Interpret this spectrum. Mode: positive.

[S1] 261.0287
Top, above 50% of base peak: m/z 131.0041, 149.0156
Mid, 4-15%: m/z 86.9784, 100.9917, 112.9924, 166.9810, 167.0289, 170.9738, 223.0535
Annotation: Candidate ion formulas, none certain: C7H9N4O5S+, score 0.12. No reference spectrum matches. tR 6.1 min.

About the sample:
Organism or sample type: Homo sapiens
Acquired on: maXis
This injection: material: saliva; extract: methanol; time: time point 7
Project: SEED - Saliva Metabolomics
MassIVE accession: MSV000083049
